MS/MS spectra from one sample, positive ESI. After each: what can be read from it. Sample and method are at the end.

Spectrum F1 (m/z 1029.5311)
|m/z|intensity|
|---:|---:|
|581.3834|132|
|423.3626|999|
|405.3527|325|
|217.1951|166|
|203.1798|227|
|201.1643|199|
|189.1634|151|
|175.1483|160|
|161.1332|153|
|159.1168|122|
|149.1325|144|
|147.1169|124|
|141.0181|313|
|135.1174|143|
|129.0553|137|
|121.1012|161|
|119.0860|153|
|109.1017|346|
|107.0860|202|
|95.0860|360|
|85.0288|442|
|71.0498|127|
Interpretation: Likely Pisumsaponin I, CC1OC(OC2C(OC3C(OC4CCC5(C)C(CCC6(C)C5CC=C5C7CC(C)(C)CC(OC(=O)CC(=O)O)C7(C)CCC56C)C4(C)CO)OC(C(=O)O)C(O)C3O)OC(CO)C(O)C2O)C(O)C(O)C1O or a close isomer (C51H80O21, [M+H]+). tR 10.7 min.
Chance of each structure for C51H80O21 [M+H]+: Pisumsaponin I, CC1OC(OC2C(OC3C(OC4CCC5(C)C(CCC6(C)C5CC=C5C7CC(C)(C)CC(OC(=O)CC(=O)O)C7(C)CCC56C)C4(C)CO)OC(C(=O)O)C(O)C3O)OC(CO)C(O)C2O)C(O)C(O)C1O (0.10) | not listed (0.90)
Peak assignments: 581.3834 C36H53O6+ | 423.3626 C30H47O+ | 405.3527 C30H45+ | 217.1951 C16H25+ | 203.1798 C15H23+ | 201.1643 C15H21+ | 189.1634 C14H21+ | 175.1483 C13H19+ | 161.1332 C12H17+ | 159.1168 C12H15+ | 149.1325 C11H17+ | 147.1169 C11H15+ | 141.0181 C6H5O4+ | 135.1174 C10H15+ | 129.0553 C6H9O3+ | 121.1012 C9H13+ | 119.0860 C9H11+ | 109.1017 C8H13+ | 107.0860 C8H11+ | 95.0860 C7H11+ | 85.0288 C4H5O2+ | 71.0498 C4H7O+

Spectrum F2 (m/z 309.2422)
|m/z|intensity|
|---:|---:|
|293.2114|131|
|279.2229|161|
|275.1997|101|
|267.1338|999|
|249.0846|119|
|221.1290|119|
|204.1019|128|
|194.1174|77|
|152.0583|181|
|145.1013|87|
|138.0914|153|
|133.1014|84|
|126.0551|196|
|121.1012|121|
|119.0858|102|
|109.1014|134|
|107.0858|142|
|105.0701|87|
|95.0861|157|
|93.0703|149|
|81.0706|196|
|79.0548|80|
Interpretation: C19H33O3+; most likely C19H32O3 as [M+H]+. No structure assigned. Much of the strong signal is not assigned to this ion. tR 10.7 min.

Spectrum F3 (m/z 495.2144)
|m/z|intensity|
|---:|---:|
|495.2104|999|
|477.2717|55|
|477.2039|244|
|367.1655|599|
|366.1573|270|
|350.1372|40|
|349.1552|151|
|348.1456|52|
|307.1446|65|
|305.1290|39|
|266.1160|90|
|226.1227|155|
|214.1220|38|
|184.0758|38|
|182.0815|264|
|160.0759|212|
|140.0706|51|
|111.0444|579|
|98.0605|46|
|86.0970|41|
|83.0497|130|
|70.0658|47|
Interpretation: Precursor loses H2O to 477.2039. Small ions: 140.0706 C7H10NO2+, 111.0444 C6H7O2+, 98.0605 C5H8NO+, 86.0970 C5H12N+, 83.0497 C5H7O+. tR 10.8 min.

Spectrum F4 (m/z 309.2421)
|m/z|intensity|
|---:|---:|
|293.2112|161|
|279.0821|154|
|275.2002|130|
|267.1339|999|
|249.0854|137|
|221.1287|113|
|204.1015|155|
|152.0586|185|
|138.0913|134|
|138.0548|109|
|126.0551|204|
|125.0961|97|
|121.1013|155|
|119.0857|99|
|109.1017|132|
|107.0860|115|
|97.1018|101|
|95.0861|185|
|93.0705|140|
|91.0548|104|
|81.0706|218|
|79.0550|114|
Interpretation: C19H33O3+; most likely C19H32O3 as [M+H]+. No structure assigned. Much of the strong signal is not assigned to this ion. tR 10.8 min.

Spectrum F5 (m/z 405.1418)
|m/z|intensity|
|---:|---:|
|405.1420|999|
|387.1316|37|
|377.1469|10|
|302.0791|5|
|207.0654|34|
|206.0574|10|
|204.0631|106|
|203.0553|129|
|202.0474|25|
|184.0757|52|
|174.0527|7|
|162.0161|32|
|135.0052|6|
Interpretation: Tentative formulas, best first: C21H22N2NaO5+ (100% of fragment height). If right, neutral C21H22N2O5, [M+Na]+. If C21H22N2NaO5+: fragments: 387.1316 C21H20N2NaO4+, 377.1469 C20H22N2NaO4+, 207.0654 C11H11O4+, 206.0574 C12H9NNaO+, 204.0631 C9H11NNaO3+, 202.0474 C9H9NNaO3+, 184.0757 C12H10NO+, 174.0527 C8H9NNaO2+, 162.0161 C6H5NNaO3+, 135.0052 C5H4NaO3+. Precursor loses H2O to 387.1316. tR 10.8 min.

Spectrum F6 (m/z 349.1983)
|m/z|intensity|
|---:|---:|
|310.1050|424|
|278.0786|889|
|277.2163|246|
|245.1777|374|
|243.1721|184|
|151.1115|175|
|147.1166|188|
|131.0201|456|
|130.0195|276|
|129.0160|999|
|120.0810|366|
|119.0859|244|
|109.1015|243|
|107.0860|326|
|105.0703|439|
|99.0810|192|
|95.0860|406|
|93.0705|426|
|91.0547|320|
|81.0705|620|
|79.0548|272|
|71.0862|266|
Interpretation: Small ions: 120.0810 C8H10N+, 119.0859 C9H11+, 109.1015 C8H13+, 107.0860 C8H11+, 105.0703 C8H9+, 99.0810 C6H11O+, 95.0860 C7H11+, 93.0705 C7H9+, 91.0547 C7H7+, 81.0705 C6H9+, 79.0548 C6H7+. Commonly read as 120.0810 (phenylalanine immonium), 91.0547 (benzyl or tropylium), though other structures fit. tR 10.8 min.

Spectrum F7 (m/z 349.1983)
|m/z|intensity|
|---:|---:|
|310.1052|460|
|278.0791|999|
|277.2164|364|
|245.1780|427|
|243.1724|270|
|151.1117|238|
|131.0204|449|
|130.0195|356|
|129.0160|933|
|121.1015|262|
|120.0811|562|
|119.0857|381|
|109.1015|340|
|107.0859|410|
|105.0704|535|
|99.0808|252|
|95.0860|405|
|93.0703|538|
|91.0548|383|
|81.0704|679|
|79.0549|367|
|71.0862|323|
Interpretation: Small ions: 151.1117 C10H15O+, 121.1015 C9H13+, 120.0811 C8H10N+, 119.0857 C9H11+, 109.1015 C8H13+, 107.0859 C8H11+, 105.0704 C8H9+, 99.0808 C6H11O+, 95.0860 C7H11+, 93.0703 C7H9+, 91.0548 C7H7+, 81.0704 C6H9+, 79.0549 C6H7+. Commonly read as 120.0811 (phenylalanine immonium), 91.0548 (benzyl or tropylium), though other structures fit. tR 10.8 min.

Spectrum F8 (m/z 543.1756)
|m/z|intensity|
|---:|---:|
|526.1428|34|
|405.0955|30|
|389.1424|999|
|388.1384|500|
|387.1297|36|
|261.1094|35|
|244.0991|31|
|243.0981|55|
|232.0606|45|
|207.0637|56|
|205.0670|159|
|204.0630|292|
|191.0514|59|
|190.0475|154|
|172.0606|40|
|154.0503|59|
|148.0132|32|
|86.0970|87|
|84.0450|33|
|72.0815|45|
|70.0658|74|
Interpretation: Small ions: 154.0503 C7H8NO3+, 86.0970 C5H12N+. tR 10.9 min.

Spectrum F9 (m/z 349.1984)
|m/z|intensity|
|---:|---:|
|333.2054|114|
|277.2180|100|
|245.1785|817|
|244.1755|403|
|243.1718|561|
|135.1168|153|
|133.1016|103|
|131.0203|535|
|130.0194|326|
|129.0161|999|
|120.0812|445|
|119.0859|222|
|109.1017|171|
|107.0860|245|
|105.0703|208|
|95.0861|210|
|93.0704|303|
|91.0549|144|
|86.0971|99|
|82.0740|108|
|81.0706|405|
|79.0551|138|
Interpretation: Small ions: 135.1168 C10H15+, 133.1016 C10H13+, 120.0812 C8H10N+, 119.0859 C9H11+, 109.1017 C8H13+, 107.0860 C8H11+, 105.0703 C8H9+, 95.0861 C7H11+, 93.0704 C7H9+, 91.0549 C7H7+. Commonly read as 120.0812 (phenylalanine immonium), though other structures fit. tR 11.0 min.

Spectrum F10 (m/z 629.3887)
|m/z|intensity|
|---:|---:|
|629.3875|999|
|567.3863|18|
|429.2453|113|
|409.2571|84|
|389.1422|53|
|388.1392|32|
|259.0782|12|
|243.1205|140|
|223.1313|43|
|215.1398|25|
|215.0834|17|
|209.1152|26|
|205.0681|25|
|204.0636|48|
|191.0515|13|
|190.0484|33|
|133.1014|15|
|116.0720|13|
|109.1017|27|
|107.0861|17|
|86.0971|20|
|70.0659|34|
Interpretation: Small ions: 133.1014 C10H13+, 109.1017 C8H13+, 107.0861 C8H11+. tR 11.2 min.

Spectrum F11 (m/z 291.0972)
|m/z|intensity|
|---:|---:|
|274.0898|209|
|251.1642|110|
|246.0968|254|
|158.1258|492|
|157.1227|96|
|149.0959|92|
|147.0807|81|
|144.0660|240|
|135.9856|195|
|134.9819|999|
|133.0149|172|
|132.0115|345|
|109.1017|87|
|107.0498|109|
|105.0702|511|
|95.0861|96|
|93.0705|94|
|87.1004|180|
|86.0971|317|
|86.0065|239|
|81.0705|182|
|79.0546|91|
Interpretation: Small ions: 144.0660 C6H10NO3+, 109.1017 C8H13+, 107.0498 C7H7O+, 105.0702 C8H9+, 95.0861 C7H11+, 93.0705 C7H9+, 86.0971 C5H12N+, 81.0705 C6H9+, 79.0546 C6H7+. Commonly read as 86.0971 (leucine or isoleucine immonium), though other structures fit. tR 11.2 min.

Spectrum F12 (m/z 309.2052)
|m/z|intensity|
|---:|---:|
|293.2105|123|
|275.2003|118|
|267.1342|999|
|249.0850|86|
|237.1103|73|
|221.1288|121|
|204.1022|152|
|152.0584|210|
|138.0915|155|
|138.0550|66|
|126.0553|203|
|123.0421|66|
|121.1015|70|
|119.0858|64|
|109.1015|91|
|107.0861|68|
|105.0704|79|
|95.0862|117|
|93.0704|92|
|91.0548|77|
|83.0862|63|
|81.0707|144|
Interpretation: Best ion formula, uncertain: C18H29O4+. A better scan would help confirm this. Much of the strong signal is not assigned to this ion. tR 11.3 min.

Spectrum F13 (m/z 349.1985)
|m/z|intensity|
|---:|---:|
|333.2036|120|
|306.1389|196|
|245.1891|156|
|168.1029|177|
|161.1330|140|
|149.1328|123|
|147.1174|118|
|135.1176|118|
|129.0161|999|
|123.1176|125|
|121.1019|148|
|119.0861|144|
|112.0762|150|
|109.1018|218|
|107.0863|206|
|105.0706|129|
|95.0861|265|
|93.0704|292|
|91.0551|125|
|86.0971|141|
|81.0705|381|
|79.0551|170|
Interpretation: Small ions: 161.1330 C12H17+, 149.1328 C11H17+, 147.1174 C11H15+, 135.1176 C10H15+, 123.1176 C9H15+, 121.1019 C9H13+, 119.0861 C9H11+, 112.0762 C6H10NO+, 109.1018 C8H13+, 105.0706 C8H9+, 95.0861 C7H11+, 93.0704 C7H9+, 81.0705 C6H9+. tR 11.3 min.

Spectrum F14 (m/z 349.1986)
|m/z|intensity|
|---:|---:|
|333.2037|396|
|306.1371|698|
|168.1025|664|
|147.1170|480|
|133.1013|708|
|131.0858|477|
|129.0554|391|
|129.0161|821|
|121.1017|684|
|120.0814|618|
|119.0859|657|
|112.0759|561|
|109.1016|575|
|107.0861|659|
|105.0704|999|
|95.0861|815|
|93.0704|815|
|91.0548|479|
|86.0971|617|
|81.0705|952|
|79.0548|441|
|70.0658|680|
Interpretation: Small ions: 168.1025 C9H14NO2+, 147.1170 C11H15+, 133.1013 C10H13+, 131.0858 C10H11+, 129.0554 C6H9O3+, 121.1017 C9H13+, 120.0814 C8H10N+, 119.0859 C9H11+, 112.0759 C6H10NO+, 109.1016 C8H13+, 107.0861 C8H11+, 105.0704 C8H9+, 95.0861 C7H11+, 93.0704 C7H9+, 91.0548 C7H7+, 81.0705 C6H9+, 79.0548 C6H7+. Commonly read as 120.0814 (phenylalanine immonium), 91.0548 (benzyl or tropylium), though other structures fit. tR 11.3 min.

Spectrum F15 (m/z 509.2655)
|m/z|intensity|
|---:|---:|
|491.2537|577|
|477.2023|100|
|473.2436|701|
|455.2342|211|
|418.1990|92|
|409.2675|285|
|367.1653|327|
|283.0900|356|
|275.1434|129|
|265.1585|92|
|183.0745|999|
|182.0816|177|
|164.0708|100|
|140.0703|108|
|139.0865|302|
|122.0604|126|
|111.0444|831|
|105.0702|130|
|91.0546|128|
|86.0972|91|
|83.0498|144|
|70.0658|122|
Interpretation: C29H37N2O6+; most likely C29H36N2O6 as [M+H]+. No structure assigned. A better scan would help confirm this. tR 11.4 min.
Peak assignments: 491.2537 C29H35N2O5+ loss of H2O | 473.2436 C29H33N2O4+ loss of 2 H2O | 455.2342 C29H31N2O3+ loss of 3 H2O | 367.1653 C21H23N2O4+ loss of C8H14O2 | 275.1434 C20H19O+ | 265.1585 C19H21O+ | 182.0816 C9H12NO3+ | 164.0708 C9H10NO2+ | 140.0703 C7H10NO2+ | 139.0865 C7H11N2O+ | 122.0604 C7H8NO+ | 111.0444 C6H7O2+ | 105.0702 C8H9+ | 91.0546 C7H7+ | 86.0972 C5H12N+ | 83.0498 C5H7O+ | 70.0658 C4H8N+

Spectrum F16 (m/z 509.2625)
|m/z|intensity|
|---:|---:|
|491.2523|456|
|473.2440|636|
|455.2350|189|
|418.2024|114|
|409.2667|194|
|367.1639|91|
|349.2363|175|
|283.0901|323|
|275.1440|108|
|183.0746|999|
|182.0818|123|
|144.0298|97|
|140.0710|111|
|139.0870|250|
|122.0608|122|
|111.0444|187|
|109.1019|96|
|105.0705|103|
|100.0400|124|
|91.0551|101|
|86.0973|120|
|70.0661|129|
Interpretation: Best ion formula, uncertain: C29H37N2O6+. A better scan would help confirm this. tR 11.5 min.
Peak assignments: 473.2440 C29H33N2O4+ loss of 2 H2O | 455.2350 C29H31N2O3+ loss of 3 H2O | 418.2024 C26H28NO4+ loss of C3H9NO2 | 275.1440 C20H19O+ | 182.0818 C9H12NO3+ | 144.0298 C5H6NO4+ | 140.0710 C7H10NO2+ | 139.0870 C7H11N2O+ | 122.0608 C7H8NO+ | 111.0444 C6H7O2+ | 109.1019 C8H13+ | 105.0705 C8H9+ | 100.0400 C4H6NO2+ | 91.0551 C7H7+ | 86.0973 C5H12N+ | 70.0661 C4H8N+

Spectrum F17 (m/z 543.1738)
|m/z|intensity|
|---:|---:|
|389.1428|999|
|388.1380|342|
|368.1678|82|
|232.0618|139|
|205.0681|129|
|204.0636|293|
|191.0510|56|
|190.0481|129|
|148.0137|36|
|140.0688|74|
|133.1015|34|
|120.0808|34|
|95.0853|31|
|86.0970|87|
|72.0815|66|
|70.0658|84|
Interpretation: Small ions: 86.0970 C5H12N+, 70.0658 C4H8N+. tR 11.6 min.

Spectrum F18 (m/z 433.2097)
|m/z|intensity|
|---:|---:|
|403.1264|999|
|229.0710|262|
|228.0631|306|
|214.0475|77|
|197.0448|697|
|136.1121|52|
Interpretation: C24H30N2NaO4+; most likely C24H30N2O4 as [M+Na]+. No structure assigned. Likely class: Carboxylic acids and derivatives. This ion alone may not settle the call. tR 11.8 min.
Peak assignments: 229.0710 C11H12NNaO3+• | 228.0631 C11H11NNaO3+ | 214.0475 C10H9NNaO3+ | 197.0448 C10H8NNaO2+• | 136.1121 C9H14N+

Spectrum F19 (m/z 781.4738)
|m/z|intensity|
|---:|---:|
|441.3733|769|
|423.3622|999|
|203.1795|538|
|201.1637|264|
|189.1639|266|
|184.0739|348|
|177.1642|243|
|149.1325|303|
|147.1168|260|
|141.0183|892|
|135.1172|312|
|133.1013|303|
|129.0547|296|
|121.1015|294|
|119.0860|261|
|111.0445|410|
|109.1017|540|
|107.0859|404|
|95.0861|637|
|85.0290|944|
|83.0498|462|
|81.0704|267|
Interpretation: Small ions: 149.1325 C11H17+, 147.1168 C11H15+, 141.0183 C6H5O4+, 135.1172 C10H15+, 133.1013 C10H13+, 129.0547 C6H9O3+, 121.1015 C9H13+, 119.0860 C9H11+, 111.0445 C6H7O2+, 109.1017 C8H13+, 107.0859 C8H11+, 95.0861 C7H11+, 85.0290 C4H5O2+, 81.0704 C6H9+. tR 12.4 min.

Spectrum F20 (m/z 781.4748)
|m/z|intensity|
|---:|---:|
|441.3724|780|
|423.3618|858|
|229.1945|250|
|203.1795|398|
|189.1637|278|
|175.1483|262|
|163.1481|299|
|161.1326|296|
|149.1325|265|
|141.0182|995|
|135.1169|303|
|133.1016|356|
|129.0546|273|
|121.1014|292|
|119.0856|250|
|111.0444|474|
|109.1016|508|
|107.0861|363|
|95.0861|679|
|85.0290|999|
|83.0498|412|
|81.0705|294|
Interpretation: Small ions: 163.1481 C12H19+, 161.1326 C12H17+, 149.1325 C11H17+, 141.0182 C6H5O4+, 135.1169 C10H15+, 133.1016 C10H13+, 129.0546 C6H9O3+, 121.1014 C9H13+, 119.0856 C9H11+, 111.0444 C6H7O2+, 109.1016 C8H13+, 107.0861 C8H11+, 95.0861 C7H11+, 85.0290 C4H5O2+, 81.0705 C6H9+. tR 12.4 min.

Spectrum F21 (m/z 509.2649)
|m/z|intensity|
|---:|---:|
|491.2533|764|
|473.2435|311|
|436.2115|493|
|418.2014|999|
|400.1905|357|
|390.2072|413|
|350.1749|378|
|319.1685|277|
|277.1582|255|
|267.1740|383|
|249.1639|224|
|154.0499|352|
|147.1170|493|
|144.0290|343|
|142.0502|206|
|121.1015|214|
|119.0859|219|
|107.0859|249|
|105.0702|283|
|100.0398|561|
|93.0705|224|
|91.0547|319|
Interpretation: C29H37N2O6+; most likely C29H36N2O6 as [M+H]+. No structure assigned. tR 12.4 min.
Peak assignments: 473.2435 C29H33N2O4+ loss of 2 H2O | 436.2115 C26H30NO5+ loss of C3H7NO | 418.2014 C26H28NO4+ loss of C3H9NO2 | 400.1905 C26H26NO3+ loss of C3H11NO3 | 390.2072 C25H28NO3+ loss of C4H9NO3 | 350.1749 C22H24NO3+ loss of C7H13NO3 | 267.1740 C19H23O+ | 249.1639 C19H21+ | 154.0499 C7H8NO3+ | 147.1170 C11H15+ | 144.0290 C5H6NO4+ | 142.0502 C6H8NO3+ | 121.1015 C9H13+ | 119.0859 C9H11+ | 107.0859 C8H11+ | 105.0702 C8H9+ | 100.0398 C4H6NO2+ | 93.0705 C7H9+ | 91.0547 C7H7+

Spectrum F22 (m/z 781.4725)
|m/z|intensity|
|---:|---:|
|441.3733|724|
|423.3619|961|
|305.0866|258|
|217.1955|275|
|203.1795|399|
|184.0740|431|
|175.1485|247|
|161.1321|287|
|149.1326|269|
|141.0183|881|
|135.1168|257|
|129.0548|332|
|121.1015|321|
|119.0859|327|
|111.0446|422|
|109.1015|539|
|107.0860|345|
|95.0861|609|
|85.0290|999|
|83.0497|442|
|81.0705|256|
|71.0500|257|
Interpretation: Small ions: 149.1326 C11H17+, 141.0183 C6H5O4+, 135.1168 C10H15+, 129.0548 C6H9O3+, 121.1015 C9H13+, 119.0859 C9H11+, 111.0446 C6H7O2+, 109.1015 C8H13+, 107.0860 C8H11+, 95.0861 C7H11+, 85.0290 C4H5O2+, 83.0497 C5H7O+, 81.0705 C6H9+. tR 12.4 min.

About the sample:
Organism or sample type: Streptomyces clavuligerus
Sample: strain: ATCC 27064
Project: Streptomyces clavuligerus Lab
MassIVE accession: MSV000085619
